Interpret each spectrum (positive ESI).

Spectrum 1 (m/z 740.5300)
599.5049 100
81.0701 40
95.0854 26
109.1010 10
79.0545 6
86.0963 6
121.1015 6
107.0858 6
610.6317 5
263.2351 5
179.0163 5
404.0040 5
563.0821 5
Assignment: Formula candidates: C41H74NO10+, score 0.75. If right, neutral C41H73NO10, [M+H]+. If C41H74NO10+: fragments: 599.5049 C39H67O4+, 121.1015 C9H13+, 109.1010 C8H13+, 107.0858 C8H11+, 95.0854 C7H11+, 86.0963 C5H12N+, 81.0701 C6H9+, 79.0545 C6H7+. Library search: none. Retention 4.1 min.

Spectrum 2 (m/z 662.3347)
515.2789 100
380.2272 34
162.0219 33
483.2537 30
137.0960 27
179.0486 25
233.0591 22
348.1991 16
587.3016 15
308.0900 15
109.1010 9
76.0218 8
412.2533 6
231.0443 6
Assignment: Best ion formula, uncertain: C30H52N3O11S+. Confidence 0.77. Retention 4.2 min.
Annotated peaks: 587.3016 = C28H47N2O9S+ loss of C2H5NO2 | 515.2789 = C25H43N2O7S+ | 348.1991 = C20H30NO2S+ | 308.0900 = C10H18N3O6S+ | 162.0219 = C5H8NO3S+ | 137.0960 = C9H13O+ | 109.1010 = C8H13+ | 76.0218 = C2H6NS+

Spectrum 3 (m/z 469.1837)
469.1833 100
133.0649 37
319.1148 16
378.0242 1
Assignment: Best ion formula, uncertain: C24H30NaO8+. Confidence 0.89. Retention 4.2 min.
Annotated peaks: 469.1833 = C24H30NaO8+ (precursor) | 319.1148 = C15H20NaO6+ | 133.0649 = C9H9O+

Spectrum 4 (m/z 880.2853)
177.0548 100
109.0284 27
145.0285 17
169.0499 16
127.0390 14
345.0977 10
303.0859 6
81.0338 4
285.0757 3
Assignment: Tentatively COc1cc(C=CC(=O)OCC2OC(COC(C)=O)(OC3OC(COC(C)=O)C(O)C(OC(C)=O)C3OC(C)=O)C(OC(=O)C=Cc3ccc(O)c(OC)c3)C2O)ccc1O or a related isomer (C40H46O21, [M+NH4]+). Likely class: Carboxylic acids and derivatives. Confidence 0.53. Retention 4.2 min.
Chance of each structure for C40H46O21 [M+NH4]+: 0.30 COc1cc(C=CC(=O)OCC2OC(COC(C)=O)(OC3OC(COC(C)=O)C(OC(C)=O)C(O)C3OC(C)=O)C(OC(=O)C=Cc3ccc(O)c(OC)c3)C2O)ccc1O | 0.19 COc1cc(C=CC(=O)OCC2OC(COC(C)=O)(OC3OC(COC(C)=O)C(O)C(OC(C)=O)C3OC(C)=O)C(OC(=O)C=Cc3ccc(O)c(OC)c3)C2O)ccc1O | 0.09 COc1cc(C=CC(=O)OCC2OC(COC(C)=O)(OC3OC(COC(C)=O)C(OC(C)=O)C(OC(C)=O)C3O)C(OC(=O)C=Cc3ccc(O)c(OC)c3)C2O)ccc1O | 0.42 other
Annotated peaks: 345.0977 = C18H17O7+ | 303.0859 = C16H15O6+ | 177.0548 = C10H9O3+ | 169.0499 = C8H9O4+ | 145.0285 = C9H5O2+ | 127.0390 = C6H7O3+ | 109.0284 = C6H5O2+ | 81.0338 = C5H5O+

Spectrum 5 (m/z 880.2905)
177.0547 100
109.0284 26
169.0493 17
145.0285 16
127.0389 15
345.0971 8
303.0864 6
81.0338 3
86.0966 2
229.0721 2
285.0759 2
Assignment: Tentatively COc1cc(C=CC(=O)OCC2OC(COC(C)=O)(OC3OC(COC(C)=O)C(O)C(OC(C)=O)C3OC(C)=O)C(OC(=O)C=Cc3ccc(O)c(OC)c3)C2O)ccc1O or a related isomer (C40H46O21, [M+NH4]+). Likely class: Carboxylic acids and derivatives. Confidence 0.53. Retention 4.2 min.
Chance of each structure for C40H46O21 [M+NH4]+: 0.30 COc1cc(C=CC(=O)OCC2OC(COC(C)=O)(OC3OC(COC(C)=O)C(OC(C)=O)C(O)C3OC(C)=O)C(OC(=O)C=Cc3ccc(O)c(OC)c3)C2O)ccc1O | 0.19 COc1cc(C=CC(=O)OCC2OC(COC(C)=O)(OC3OC(COC(C)=O)C(O)C(OC(C)=O)C3OC(C)=O)C(OC(=O)C=Cc3ccc(O)c(OC)c3)C2O)ccc1O | 0.09 COc1cc(C=CC(=O)OCC2OC(COC(C)=O)(OC3OC(COC(C)=O)C(OC(C)=O)C(OC(C)=O)C3O)C(OC(=O)C=Cc3ccc(O)c(OC)c3)C2O)ccc1O | 0.42 other
Annotated peaks: 345.0971 = C18H17O7+ | 303.0864 = C16H15O6+ | 177.0547 = C10H9O3+ | 169.0493 = C8H9O4+ | 145.0285 = C9H5O2+ | 127.0389 = C6H7O3+ | 109.0284 = C6H5O2+

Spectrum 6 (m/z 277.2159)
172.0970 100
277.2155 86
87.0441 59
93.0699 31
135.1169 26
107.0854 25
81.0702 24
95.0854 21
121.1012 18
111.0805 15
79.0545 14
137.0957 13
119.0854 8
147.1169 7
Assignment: The ion is C18H29O2+. Confidence 1.00. Retention 4.2 min.
Annotated peaks: 277.2155 = C18H29O2+ (precursor) | 147.1169 = C11H15+ | 137.0957 = C9H13O+ | 135.1169 = C10H15+ | 121.1012 = C9H13+ | 119.0854 = C9H11+ | 111.0805 = C7H11O+ | 107.0854 = C8H11+ | 95.0854 = C7H11+ | 93.0699 = C7H9+ | 87.0441 = C4H7O2+ | 81.0702 = C6H9+ | 79.0545 = C6H7+

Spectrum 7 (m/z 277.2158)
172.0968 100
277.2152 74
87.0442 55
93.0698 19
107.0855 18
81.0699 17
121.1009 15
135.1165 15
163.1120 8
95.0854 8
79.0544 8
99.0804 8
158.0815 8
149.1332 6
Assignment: The ion is C18H29O2+. Confidence 1.00. Retention 4.3 min.
Annotated peaks: 277.2152 = C18H29O2+ (precursor) | 163.1120 = C11H15O+ | 149.1332 = C11H17+ | 135.1165 = C10H15+ | 121.1009 = C9H13+ | 107.0855 = C8H11+ | 99.0804 = C6H11O+ | 95.0854 = C7H11+ | 93.0698 = C7H9+ | 87.0442 = C4H7O2+ | 81.0699 = C6H9+ | 79.0544 = C6H7+

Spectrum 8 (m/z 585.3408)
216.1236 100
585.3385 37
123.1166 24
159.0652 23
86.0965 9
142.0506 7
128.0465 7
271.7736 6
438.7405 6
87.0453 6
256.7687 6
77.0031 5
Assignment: Fragments with one fitting formula: 142.0506 C6H8NO3+, 123.1166 C9H15+, 86.0965 C5H12N+. No confident formula. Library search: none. Retention 4.3 min.

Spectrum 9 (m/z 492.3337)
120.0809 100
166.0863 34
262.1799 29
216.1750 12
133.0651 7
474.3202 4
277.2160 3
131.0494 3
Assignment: Formula candidates: C28H46NO6+, score 0.82. If C28H46NO6+: fragments: 262.1799 C16H24NO2+, 216.1750 C15H22N+, 166.0863 C9H12NO2+, 133.0651 C9H9O+, 120.0809 C8H10N+. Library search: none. Retention 4.4 min.

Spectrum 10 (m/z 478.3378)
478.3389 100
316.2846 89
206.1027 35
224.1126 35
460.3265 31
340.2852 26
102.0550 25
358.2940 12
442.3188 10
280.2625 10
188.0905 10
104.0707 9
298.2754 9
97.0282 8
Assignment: Best ion formula, uncertain: C24H48NO8+. Another ion of the same compound would help confirm this. Confidence 0.67. Retention 4.4 min.
Annotated peaks: 478.3389 = C24H48NO8+ (precursor) | 460.3265 = C24H46NO7+ loss of H2O | 442.3188 = C24H44NO6+ loss of 2 H2O | 358.2940 = C20H40NO4+ | 340.2852 = C20H38NO3+ | 316.2846 = C18H38NO3+ | 298.2754 = C18H36NO2+ | 280.2625 = C18H34NO+ | 224.1126 = C8H18NO6+ | 206.1027 = C8H16NO5+ | 104.0707 = C4H10NO2+ | 102.0550 = C4H8NO2+ | 97.0282 = C5H5O2+

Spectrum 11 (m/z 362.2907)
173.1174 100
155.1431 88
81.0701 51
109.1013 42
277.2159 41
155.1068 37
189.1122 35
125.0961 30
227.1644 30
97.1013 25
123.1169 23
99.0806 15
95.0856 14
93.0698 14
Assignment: A weak lead: FA 19:1;O3, C19H36O5, [M+NH4]+. Confidence 0.69. Retention 4.4 min.
Annotated peaks: 277.2159 = C18H29O2+ loss of CH11NO3 | 189.1122 = C9H17O4+ | 173.1174 = C9H17O3+ | 155.1431 = C10H19O+ | 155.1068 = C9H15O2+ | 125.0961 = C8H13O+ | 123.1169 = C9H15+ | 109.1013 = C8H13+ | 99.0806 = C6H11O+ | 97.1013 = C7H13+ | 95.0856 = C7H11+ | 93.0698 = C7H9+ | 81.0701 = C6H9+

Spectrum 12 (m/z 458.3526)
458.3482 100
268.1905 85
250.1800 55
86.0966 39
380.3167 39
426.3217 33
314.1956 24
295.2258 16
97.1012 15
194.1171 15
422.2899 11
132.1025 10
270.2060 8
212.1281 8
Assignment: Fragments with one fitting formula: 132.1025 C6H14NO2+, 97.1012 C7H13+, 86.0966 C5H12N+. Often a marker: 86.0966 (leucine or isoleucine immonium); isomers are possible. No confident formula. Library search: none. Retention 4.4 min.

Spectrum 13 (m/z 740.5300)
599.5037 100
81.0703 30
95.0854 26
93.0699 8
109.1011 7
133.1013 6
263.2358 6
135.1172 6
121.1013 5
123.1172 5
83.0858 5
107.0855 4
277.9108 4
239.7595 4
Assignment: Formula candidates: C41H74NO10+, score 0.74. If right, neutral C41H73NO10, [M+H]+. If C41H74NO10+: peaks explained: 599.5037 C39H67O4+, 263.2358 C18H31O+, 135.1172 C10H15+, 133.1013 C10H13+, 123.1172 C9H15+, 121.1013 C9H13+, 109.1011 C8H13+, 107.0855 C8H11+, 95.0854 C7H11+, 93.0699 C7H9+, 83.0858 C6H11+, 81.0703 C6H9+. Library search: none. Retention 4.4 min.

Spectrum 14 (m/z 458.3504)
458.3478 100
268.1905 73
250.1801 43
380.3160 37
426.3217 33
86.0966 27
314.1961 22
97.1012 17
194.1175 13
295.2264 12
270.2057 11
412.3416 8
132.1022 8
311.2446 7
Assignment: Fragments with one fitting formula: 132.1022 C6H14NO2+, 97.1012 C7H13+, 86.0966 C5H12N+. Often a marker: 86.0966 (leucine or isoleucine immonium); isomers are possible. No confident formula. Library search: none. Retention 4.4 min.

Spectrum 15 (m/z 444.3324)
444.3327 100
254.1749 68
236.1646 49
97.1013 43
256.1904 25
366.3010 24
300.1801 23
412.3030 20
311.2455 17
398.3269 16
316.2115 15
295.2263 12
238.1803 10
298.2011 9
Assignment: Likely formula C24H45NO6 ([M+H]+, ion C24H46NO6+). Confidence 0.73. Retention 4.5 min.
Annotated peaks: 444.3327 = C24H46NO6+ (precursor) | 398.3269 = C23H44NO4+ loss of CH2O2 | 366.3010 = C22H40NO3+ loss of C2H6O3 | 316.2115 = C16H30NO5+ | 300.1801 = C15H26NO5+ | 298.2011 = C16H28NO4+ | 295.2263 = C18H31O3+ | 256.1904 = C14H26NO3+ | 254.1749 = C14H24NO3+ | 238.1803 = C14H24NO2+ | 236.1646 = C14H22NO2+ | 97.1013 = C7H13+

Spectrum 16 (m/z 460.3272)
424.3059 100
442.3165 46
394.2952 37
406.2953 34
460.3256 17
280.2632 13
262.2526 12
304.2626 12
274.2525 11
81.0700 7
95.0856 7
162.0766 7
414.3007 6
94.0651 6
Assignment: Likely formula C24H45NO7 ([M+H]+, ion C24H46NO7+). Confidence 0.70. Retention 4.7 min.
Annotated peaks: 460.3256 = C24H46NO7+ (precursor) | 442.3165 = C24H44NO6+ loss of H2O | 424.3059 = C24H42NO5+ loss of 2 H2O | 406.2953 = C24H40NO4+ loss of 3 H2O | 394.2952 = C23H40NO4+ loss of CH6O3 | 280.2632 = C18H34NO+ | 262.2526 = C18H32N+ | 162.0766 = C6H12NO4+ | 95.0856 = C7H11+ | 94.0651 = C6H8N+ | 81.0700 = C6H9+

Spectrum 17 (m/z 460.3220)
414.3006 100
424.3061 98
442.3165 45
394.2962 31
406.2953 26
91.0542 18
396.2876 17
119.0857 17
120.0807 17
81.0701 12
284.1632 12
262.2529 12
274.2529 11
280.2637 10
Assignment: Fragments with one fitting formula: 120.0807 C8H10N+, 119.0857 C9H11+, 91.0542 C7H7+, 81.0701 C6H9+. Often a marker: 120.0807 (phenylalanine immonium), 91.0542 (benzyl or tropylium); isomers are possible. No confident formula. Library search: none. Retention 4.8 min.

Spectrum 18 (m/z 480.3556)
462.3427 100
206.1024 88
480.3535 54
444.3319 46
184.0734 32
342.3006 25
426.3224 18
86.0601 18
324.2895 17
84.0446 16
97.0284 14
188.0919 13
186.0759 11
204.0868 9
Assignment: Losses from the precursor: 3 H2O to 426.3224. Formula candidates: C24H50NO8+, score 0.58. If right, neutral C24H49NO8, [M+H]+. If C24H50NO8+: fragments: 462.3427 C24H48NO7+, 444.3319 C24H46NO6+, 426.3224 C24H44NO5+, 342.3006 C20H40NO3+, 206.1024 C8H16NO5+, 204.0868 C8H14NO5+, 188.0919 C8H14NO4+, 186.0759 C8H12NO4+, 97.0284 C5H5O2+, 86.0601 C4H8NO+, 84.0446 C4H6NO+. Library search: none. Retention 4.8 min.

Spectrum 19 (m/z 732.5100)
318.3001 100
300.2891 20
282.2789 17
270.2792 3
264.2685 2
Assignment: Formula candidates: C35H74NO14+, score 0.37. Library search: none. Retention 4.9 min.

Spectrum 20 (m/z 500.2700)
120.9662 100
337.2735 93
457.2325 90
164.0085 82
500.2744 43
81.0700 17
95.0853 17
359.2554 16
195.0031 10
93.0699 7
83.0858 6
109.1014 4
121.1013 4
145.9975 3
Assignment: Best ion formula, uncertain: C21H42NO12+. This spectrum alone may not be enough to confirm it. Some main peaks are unassigned, so the spectrum may be mixed. Retention 5.0 min.

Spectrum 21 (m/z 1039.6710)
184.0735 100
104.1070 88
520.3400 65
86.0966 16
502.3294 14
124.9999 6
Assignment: Best ion formula, uncertain: C52H101N2O14P2+. Likely class: Glycerophospholipids. Confidence 0.84. Retention 5.1 min.
Annotated peaks: 184.0735 = C5H15NO4P+ | 124.9999 = C2H6O4P+ | 104.1070 = C5H14NO+ | 86.0966 = C5H12N+

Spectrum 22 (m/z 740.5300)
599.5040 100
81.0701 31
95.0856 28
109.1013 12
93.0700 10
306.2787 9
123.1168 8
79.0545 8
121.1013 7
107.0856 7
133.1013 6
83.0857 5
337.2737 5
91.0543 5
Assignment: Formula candidates: C41H74NO10+, score 0.70. If C41H74NO10+: fragments: 599.5040 C39H67O4+, 337.2737 C21H37O3+, 306.2787 C20H36NO+, 133.1013 C10H13+, 123.1168 C9H15+, 121.1013 C9H13+, 109.1013 C8H13+, 107.0856 C8H11+, 95.0856 C7H11+, 93.0700 C7H9+, 91.0543 C7H7+, 83.0857 C6H11+, 81.0701 C6H9+, 79.0545 C6H7+. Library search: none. Retention 5.2 min.

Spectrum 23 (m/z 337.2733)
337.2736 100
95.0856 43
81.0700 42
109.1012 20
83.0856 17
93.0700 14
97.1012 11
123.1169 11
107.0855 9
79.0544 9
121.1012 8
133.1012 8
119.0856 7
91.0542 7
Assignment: A weak lead: MG 18:2, C21H38O4, [M+H-H2O]+. Confidence 0.58. Retention 5.3 min.
Annotated peaks: 337.2736 = C21H37O3+ (precursor) | 133.1012 = C10H13+ | 123.1169 = C9H15+ | 121.1012 = C9H13+ | 119.0856 = C9H11+ | 109.1012 = C8H13+ | 107.0855 = C8H11+ | 97.1012 = C7H13+ | 95.0856 = C7H11+ | 93.0700 = C7H9+ | 91.0542 = C7H7+ | 83.0856 = C6H11+ | 81.0700 = C6H9+ | 79.0544 = C6H7+

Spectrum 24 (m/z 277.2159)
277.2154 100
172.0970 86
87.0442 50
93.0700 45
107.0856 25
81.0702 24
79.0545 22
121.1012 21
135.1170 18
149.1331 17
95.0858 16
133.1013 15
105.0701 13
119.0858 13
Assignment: The ion is C18H29O2+. Confidence 1.00. Retention 5.3 min.
Annotated peaks: 277.2154 = C18H29O2+ (precursor) | 149.1331 = C11H17+ | 135.1170 = C10H15+ | 133.1013 = C10H13+ | 121.1012 = C9H13+ | 119.0858 = C9H11+ | 107.0856 = C8H11+ | 105.0701 = C8H9+ | 95.0858 = C7H11+ | 93.0700 = C7H9+ | 87.0442 = C4H7O2+ | 81.0702 = C6H9+ | 79.0545 = C6H7+

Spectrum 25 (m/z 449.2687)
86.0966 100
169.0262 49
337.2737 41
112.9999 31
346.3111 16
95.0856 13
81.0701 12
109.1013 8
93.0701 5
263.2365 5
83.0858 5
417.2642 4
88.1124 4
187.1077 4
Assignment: Fragments with one fitting formula: 109.1013 C8H13+, 95.0856 C7H11+, 93.0701 C7H9+, 86.0966 C5H12N+, 81.0701 C6H9+. Often a marker: 86.0966 (leucine or isoleucine immonium); isomers are possible. No confident formula. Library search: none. Retention 5.4 min.

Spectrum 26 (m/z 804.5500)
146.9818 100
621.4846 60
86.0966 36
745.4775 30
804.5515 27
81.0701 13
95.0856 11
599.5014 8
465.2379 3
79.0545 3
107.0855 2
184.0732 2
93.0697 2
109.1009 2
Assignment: A weak lead: PC 36:4, C44H80NO8P, [M+Na]+. Confidence 0.59. Retention 5.7 min.
Annotated peaks: 804.5515 = C44H80NNaO8P+ (precursor) | 745.4775 = C41H71NaO8P+ loss of C3H9N | 146.9818 = C2H5NaO4P+ | 95.0856 = C7H11+ | 86.0966 = C5H12N+ | 81.0701 = C6H9+

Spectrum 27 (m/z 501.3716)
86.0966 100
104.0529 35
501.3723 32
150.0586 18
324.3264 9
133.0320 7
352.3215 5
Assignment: Best ion formula, uncertain: C27H53N2O4S+. Likely class: Carboxylic acids and derivatives. Confidence 0.83. Retention 5.7 min.
Annotated peaks: 501.3723 = C27H53N2O4S+ (precursor) | 352.3215 = C22H42NO2+ | 324.3264 = C21H42NO+ | 150.0586 = C5H12NO2S+ | 133.0320 = C5H9O2S+ | 104.0529 = C4H10NS+ | 86.0966 = C5H12N+

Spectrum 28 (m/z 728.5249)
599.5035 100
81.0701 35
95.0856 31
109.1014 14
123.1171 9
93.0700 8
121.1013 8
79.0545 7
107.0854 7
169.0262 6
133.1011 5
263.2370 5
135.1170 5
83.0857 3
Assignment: [M+NH4]+ of C40H71O8P; probably CCCCCC=CCC=CCCCCCCCC(=O)OCC(COP(=O)(O)OC)OC(=O)CCCCCCCC=CCC=CCCCCC or a near isomer. Likely class: Glycerophospholipids. Confidence 0.74. Retention 5.7 min.
Chance of each structure for C40H71O8P [M+NH4]+: 0.74 CCCCCC=CCC=CCCCCCCCC(=O)OCC(COP(=O)(O)OC)OC(=O)CCCCCCCC=CCC=CCCCCC | 0.03 CCC=CCC=CCC=CCCCCCCCCCC(=O)OC(COC(=O)CCCCCCCC=CCCCCCC)COP(=O)(O)OC | 0.23 other
Annotated peaks: 599.5035 = C39H67O4+ | 263.2370 = C18H31O+ | 169.0262 = C4H10O5P+ | 135.1170 = C10H15+ | 133.1011 = C10H13+ | 123.1171 = C9H15+ | 121.1013 = C9H13+ | 109.1014 = C8H13+ | 107.0854 = C8H11+ | 95.0856 = C7H11+ | 93.0700 = C7H9+ | 81.0701 = C6H9+ | 79.0545 = C6H7+

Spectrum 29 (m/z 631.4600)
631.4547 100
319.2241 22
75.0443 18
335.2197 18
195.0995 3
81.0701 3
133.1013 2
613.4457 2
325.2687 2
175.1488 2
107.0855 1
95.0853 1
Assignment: Fragments with one fitting formula: 133.1013 C10H13+, 107.0855 C8H11+, 95.0853 C7H11+, 81.0701 C6H9+, 75.0443 C3H7O2+. No confident formula. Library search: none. Retention 5.8 min.

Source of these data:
Organism or sample type: Zea mays, Bacillus subtilis
Mass spectrometer: Q-Exactive
Preparation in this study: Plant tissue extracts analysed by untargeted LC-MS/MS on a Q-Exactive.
Material: seed
Time: time point T4
Data set: Corn Time Laps II
Accession: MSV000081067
